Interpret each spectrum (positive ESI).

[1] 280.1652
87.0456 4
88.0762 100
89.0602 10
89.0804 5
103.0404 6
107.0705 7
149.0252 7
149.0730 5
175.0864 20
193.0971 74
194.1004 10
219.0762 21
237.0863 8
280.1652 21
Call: Ion formula probably C14H22N3O3+. Confidence 0.52. Retention time: 106 s.
Annotated peaks: 280.1652 = C14H22N3O3+ precursor; 193.0971 = C10H13N2O2+; 175.0864 = C10H11N2O+; 149.0730 = C8H9N2O+; 149.0252 = C8H5O3+; 107.0705 = C4H11O3+; 103.0404 = C4H7O3+; 88.0762 = C4H10NO+

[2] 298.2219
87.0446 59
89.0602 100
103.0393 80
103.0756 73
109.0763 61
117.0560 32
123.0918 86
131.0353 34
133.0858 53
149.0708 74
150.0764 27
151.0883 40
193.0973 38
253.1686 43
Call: Ion formula probably C13H32NO6+. This scan alone may not settle the call. Confidence 0.73. Retention time: 107 s.
Annotated peaks: 131.0353 = C5H7O4+; 117.0560 = C5H9O3+; 103.0756 = C5H11O2+; 103.0393 = C4H7O3+; 89.0602 = C4H9O2+; 87.0446 = C4H7O2+

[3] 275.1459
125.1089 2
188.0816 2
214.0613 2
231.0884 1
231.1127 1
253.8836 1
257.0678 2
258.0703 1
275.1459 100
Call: Ion formula probably C11H24NaO6+. This ion alone may not settle the call. Retention time: 107 s.

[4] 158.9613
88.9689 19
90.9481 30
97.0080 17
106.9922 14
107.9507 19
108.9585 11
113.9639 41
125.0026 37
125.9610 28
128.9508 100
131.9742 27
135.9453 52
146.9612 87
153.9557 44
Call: Likely inorganic or metal-containing ion. Confidence 0.80. Retention time: 108 s.

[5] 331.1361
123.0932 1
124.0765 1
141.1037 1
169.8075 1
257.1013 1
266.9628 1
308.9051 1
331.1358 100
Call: Ion formula C13H24NaO8+; adduct and structure open. This ion alone may not settle the call. Retention time: 110 s.

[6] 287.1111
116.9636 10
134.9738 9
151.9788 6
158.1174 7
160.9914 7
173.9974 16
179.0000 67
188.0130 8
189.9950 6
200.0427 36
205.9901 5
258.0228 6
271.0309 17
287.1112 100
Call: Likely formula C12H16N4O3 ([M+Na]+, ion C12H16N4NaO3+). This ion alone may not settle the call. Confidence 0.80. Retention time: 112 s.
Annotated peaks: 287.1112 = C12H16N4NaO3+ precursor; 200.0427 = C8H7N3NaO2+

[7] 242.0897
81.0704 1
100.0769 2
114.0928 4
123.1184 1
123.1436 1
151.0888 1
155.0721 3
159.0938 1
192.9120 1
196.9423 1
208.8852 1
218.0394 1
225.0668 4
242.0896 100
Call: Ion formula C11H13N3NaO2+; adduct and structure open. This ion alone may not settle the call. Retention time: 112 s.

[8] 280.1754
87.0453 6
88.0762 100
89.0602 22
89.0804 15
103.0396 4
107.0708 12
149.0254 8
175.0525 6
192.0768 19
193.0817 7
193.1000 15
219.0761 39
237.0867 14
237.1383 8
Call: Ion formula probably C12H26NO6+. This scan alone may not settle the call. Confidence 0.74. Retention time: 112 s.
Annotated peaks: 107.0708 = C4H11O3+; 89.0602 = C4H9O2+; 87.0453 = C4H7O2+

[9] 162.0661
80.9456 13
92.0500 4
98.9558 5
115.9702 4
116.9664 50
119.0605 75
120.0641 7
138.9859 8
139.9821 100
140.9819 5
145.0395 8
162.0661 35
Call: Likely formula C8H7N3O ([M+H]+, ion C8H8N3O+). Much of the strong signal is not assigned to this ion. Retention time: 113 s.

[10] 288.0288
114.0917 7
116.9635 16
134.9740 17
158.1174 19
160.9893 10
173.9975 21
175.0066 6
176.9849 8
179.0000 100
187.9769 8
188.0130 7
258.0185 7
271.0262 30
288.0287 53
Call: Likely iron adduct ion: FeC10H16O6+. Confidence 0.79. Retention time: 114 s.

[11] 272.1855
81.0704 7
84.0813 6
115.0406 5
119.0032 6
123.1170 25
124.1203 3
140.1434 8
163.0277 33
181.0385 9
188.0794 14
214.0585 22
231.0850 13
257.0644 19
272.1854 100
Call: Ion formula probably C14H26NO4+. This scan alone may not settle the call. Retention time: 114 s.

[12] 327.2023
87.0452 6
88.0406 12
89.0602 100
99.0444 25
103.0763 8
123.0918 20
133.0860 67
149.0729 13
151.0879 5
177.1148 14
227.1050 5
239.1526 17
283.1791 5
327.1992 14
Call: Likely heptaethylene glycol, OCCOCCOCCOCCOCCOCCOCCO (C14H30O8, [M+H]+). Confidence 0.81. Retention time: 115 s.
Annotated peaks: 327.1992 = C14H31O8+ precursor; 283.1791 = C12H27O7+; 103.0763 = C5H11O2+; 99.0444 = C5H7O2+; 89.0602 = C4H9O2+ (*CCOCCO); 87.0452 = C4H7O2+
Candidates for C14H30O8 [M+H]+, with the chance of each: 0.81 heptaethylene glycol, OCCOCCOCCOCCOCCOCCOCCO; 0.19 none of these

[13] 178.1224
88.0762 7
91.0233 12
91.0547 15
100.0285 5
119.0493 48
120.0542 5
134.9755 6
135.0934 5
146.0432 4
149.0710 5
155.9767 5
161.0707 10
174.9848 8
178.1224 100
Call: Likely formula C11H15NO ([M+H]+, ion C11H16NO+). Confidence 0.86. Retention time: 115 s.
Annotated peaks: 178.1224 = C11H16NO+ precursor; 119.0493 = C8H7O+; 91.0547 = C7H7+; 88.0762 = C4H10NO+

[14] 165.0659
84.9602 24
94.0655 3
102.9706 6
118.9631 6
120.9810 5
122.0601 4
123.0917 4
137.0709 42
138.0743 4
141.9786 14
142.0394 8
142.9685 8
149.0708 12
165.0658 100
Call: Ion formula probably C8H9N2O2+. Retention time: 115 s.

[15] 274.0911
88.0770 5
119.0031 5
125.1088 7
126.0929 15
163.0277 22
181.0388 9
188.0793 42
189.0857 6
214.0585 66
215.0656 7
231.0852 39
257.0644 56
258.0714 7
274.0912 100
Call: Ion formula probably C10H13N5NaO3+. Confidence 0.59. Retention time: 116 s.
Annotated peaks: 274.0912 = C10H13N5NaO3+ precursor; 257.0644 = C10H10N4NaO3+; 231.0852 = C9H12N4NaO2+; 214.0585 = C9H9N3NaO2+; 181.0388 = C9H6N2NaO+; 126.0929 = C7H12NO+; 125.1088 = C7H13N2+; 88.0770 = C4H10NO+

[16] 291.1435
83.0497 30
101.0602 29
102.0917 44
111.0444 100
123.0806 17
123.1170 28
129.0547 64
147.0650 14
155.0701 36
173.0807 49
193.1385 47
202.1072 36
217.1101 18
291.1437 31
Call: Likely formula C13H22O7 ([M+H]+, ion C13H23O7+). Confidence 0.73. Retention time: 116 s.
Annotated peaks: 291.1437 = C13H23O7+ precursor; 217.1101 = C10H17O5+; 147.0650 = C6H11O4+; 129.0547 = C6H9O3+; 123.1170 = C9H15+; 123.0806 = C8H11O+; 111.0444 = C6H7O2+; 101.0602 = C5H9O2+; 83.0497 = C5H7O+

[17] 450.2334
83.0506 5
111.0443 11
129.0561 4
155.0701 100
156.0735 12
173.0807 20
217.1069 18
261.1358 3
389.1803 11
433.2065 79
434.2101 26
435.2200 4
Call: Likely 1,4,7,14,17,20-hexaoxacyclohexacosane-8,13,21,26-tetrone, O=C1CCCCC(=O)OCCOCCOC(=O)CCCCC(=O)OCCOCCO1 (C20H32O10, [M+NH4]+). Confidence 0.74. Retention time: 117 s.
Annotated peaks: 433.2065 = C20H33O10+; 389.1803 = C18H29O9+; 217.1069 = C10H17O5+; 129.0561 = C6H9O3+; 111.0443 = C6H7O2+; 83.0506 = C5H7O+
Candidates for C20H32O10 [M+NH4]+, with the chance of each: 0.74 1,4,7,14,17,20-hexaoxacyclohexacosane-8,13,21,26-tetrone, O=C1CCCCC(=O)OCCOCCOC(=O)CCCCC(=O)OCCOCCO1; 0.26 none of these

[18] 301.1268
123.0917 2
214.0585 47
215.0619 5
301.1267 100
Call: Likely formula C13H18N4O3 ([M+Na]+, ion C13H18N4NaO3+). This ion alone may not settle the call. Confidence 0.79. Retention time: 117 s.
Annotated peaks: 301.1267 = C13H18N4NaO3+ precursor; 214.0585 = C9H9N3NaO2+; 123.0917 = C7H11N2+

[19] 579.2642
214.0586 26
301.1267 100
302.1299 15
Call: Likely formula C13H18N4O3 ([2M+Na]+, ion C26H36N8NaO6+). This ion alone may not settle the call. Confidence 0.76. Retention time: 118 s.

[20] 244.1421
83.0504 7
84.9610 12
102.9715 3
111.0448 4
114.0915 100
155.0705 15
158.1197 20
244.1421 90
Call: Likely formula C12H19N3O ([M+Na]+, ion C12H19N3NaO+). This ion alone may not settle the call. Confidence 0.90. Retention time: 118 s.
Annotated peaks: 244.1421 = C12H19N3NaO+ precursor; 114.0915 = C6H12NO+; 83.0504 = C5H7O+

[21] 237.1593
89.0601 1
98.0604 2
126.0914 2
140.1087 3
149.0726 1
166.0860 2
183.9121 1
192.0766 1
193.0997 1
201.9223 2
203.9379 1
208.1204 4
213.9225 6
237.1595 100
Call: Ion formula probably C13H21N2O2+. This spectrum alone may not be enough to confirm it. Confidence 0.53. Retention time: 119 s.
Annotated peaks: 237.1595 = C13H21N2O2+ precursor; 193.0997 = C10H13N2O2+; 166.0860 = C9H12NO2+; 149.0726 = C8H9N2O+; 140.1087 = C8H14NO+; 126.0914 = C7H12NO+; 98.0604 = C5H8NO+

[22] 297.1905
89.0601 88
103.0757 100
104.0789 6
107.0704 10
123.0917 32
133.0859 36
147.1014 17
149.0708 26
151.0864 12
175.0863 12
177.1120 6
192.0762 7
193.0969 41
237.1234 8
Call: [M+H]+ of C13H28O7; a weak lead is hexaethylene glycol monomethyl ether, COCCOCCOCCOCCOCCOCCO or something close to it. Confidence 0.52. Retention time: 119 s.
Annotated peaks: 177.1120 = C8H17O4+; 147.1014 = C7H15O3+; 107.0704 = C4H11O3+; 103.0757 = C5H11O2+; 89.0601 = C4H9O2+
Candidates for C13H28O7 [M+H]+, with the chance of each: 0.44 hexaethylene glycol monomethyl ether, COCCOCCOCCOCCOCCOCCO; 0.56 none of these

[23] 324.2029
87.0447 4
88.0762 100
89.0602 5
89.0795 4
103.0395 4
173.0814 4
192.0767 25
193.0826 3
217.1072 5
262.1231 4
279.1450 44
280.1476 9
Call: Ion formula C14H30NO7+; adduct and structure open. This scan alone may not settle the call. Confidence 0.93. Retention time: 120 s.
Annotated peaks: 279.1450 = C12H23O7+; 103.0395 = C4H7O3+; 89.0602 = C4H9O2+

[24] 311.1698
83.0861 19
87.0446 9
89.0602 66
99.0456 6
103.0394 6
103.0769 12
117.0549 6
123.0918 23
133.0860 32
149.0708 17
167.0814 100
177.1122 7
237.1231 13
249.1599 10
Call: Ion formula probably C13H27O8+. Much of the strong signal is not assigned to this ion. Retention time: 121 s.

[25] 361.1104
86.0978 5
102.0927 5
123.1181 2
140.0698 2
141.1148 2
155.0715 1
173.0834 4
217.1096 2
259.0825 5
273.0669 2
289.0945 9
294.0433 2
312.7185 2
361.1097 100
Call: Low-mass fragments fit 123.1181 C9H15+, 86.0978 C5H12N+. Commonly read as 86.0978 (leucine or isoleucine immonium), though other structures fit. Retention time: 122 s.

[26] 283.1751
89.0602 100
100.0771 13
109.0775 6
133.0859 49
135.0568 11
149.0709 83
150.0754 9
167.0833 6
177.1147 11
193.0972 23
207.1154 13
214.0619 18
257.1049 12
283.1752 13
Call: [M+H]+ of C12H26O7; best candidate, uncertain: Hexaethylene glycol, OCCOCCOCCOCCOCCOCCO. Retention time: 122 s.

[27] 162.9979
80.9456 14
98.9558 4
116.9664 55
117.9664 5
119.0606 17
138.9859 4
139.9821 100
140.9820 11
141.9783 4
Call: Likely inorganic or metal-containing ion. Confidence 0.80. Retention time: 122 s.

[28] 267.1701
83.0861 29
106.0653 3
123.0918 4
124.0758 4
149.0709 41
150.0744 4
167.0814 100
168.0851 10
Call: Ion formula probably C14H23N2O3+. Confidence 0.86. Retention time: 122 s.
Annotated peaks: 167.0814 = C8H11N2O2+; 149.0709 = C8H9N2O+; 83.0861 = C6H11+

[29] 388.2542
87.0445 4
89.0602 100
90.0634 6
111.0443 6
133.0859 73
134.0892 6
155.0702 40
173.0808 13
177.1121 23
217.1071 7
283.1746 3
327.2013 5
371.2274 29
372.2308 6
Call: [M+NH4]+ of C16H34O9; best candidate, uncertain: Octaethylene glycol, OCCOCCOCCOCCOCCOCCOCCOCCO. Confidence 0.54. Retention time: 123 s.
Annotated peaks: 371.2274 = C16H35O9+; 327.2013 = C14H31O8+; 177.1121 = C8H17O4+; 111.0443 = C6H7O2+; 89.0602 = C4H9O2+
Candidates for C16H34O9 [M+NH4]+, with the chance of each: 0.54 Octaethylene glycol, OCCOCCOCCOCCOCCOCCOCCOCCO; 0.46 none of these

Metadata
Organism: Homo sapiens
MS platform: Q Exactive
Study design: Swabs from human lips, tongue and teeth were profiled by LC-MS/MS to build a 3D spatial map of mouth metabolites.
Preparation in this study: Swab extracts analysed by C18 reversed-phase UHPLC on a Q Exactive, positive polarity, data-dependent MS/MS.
Method: C18 RP-UHPLC, Q Exactive, positive mode
Material: mouth swab
Dataset: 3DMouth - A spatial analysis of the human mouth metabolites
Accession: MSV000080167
